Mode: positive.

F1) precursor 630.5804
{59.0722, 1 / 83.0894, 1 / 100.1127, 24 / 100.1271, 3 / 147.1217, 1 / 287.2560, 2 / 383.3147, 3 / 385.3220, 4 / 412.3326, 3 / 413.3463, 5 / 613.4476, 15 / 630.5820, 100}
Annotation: Ion formula C39H77NNaO3+; adduct and structure open. Another ion of the same compound would help confirm this. RT 8.3 min.

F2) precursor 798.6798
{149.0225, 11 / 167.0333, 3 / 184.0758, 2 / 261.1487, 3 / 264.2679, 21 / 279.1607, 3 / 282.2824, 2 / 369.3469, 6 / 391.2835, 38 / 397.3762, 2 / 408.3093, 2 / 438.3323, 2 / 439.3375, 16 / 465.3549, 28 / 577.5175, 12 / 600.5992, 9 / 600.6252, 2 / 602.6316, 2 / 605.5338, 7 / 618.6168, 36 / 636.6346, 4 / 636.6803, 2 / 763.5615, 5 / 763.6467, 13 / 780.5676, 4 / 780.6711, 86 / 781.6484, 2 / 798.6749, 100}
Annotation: Neutral losses: H2O to 780.6711, H2O + NH3 to 763.6467, C6H12O6 to 618.6168. Formula: undetermined. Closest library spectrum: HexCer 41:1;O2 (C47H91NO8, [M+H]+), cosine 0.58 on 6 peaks; too weak to name it. RT 8.2 min.

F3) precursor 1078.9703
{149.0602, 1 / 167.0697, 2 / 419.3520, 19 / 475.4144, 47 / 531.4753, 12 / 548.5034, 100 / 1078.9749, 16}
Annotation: Ion formula probably C70H128NO6+. Another ion of the same compound would help confirm this. Much of the strong signal is not assigned to this ion. RT 8.2 min.

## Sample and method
Source: Rattus norvegicus
Genotype: low capacity runner
Treatment: caloric restriction 40%
Feeding state: Fast
Time: 52 weeks of diet
Material: plasma
Method: reversed phase LC-QTOF
Study: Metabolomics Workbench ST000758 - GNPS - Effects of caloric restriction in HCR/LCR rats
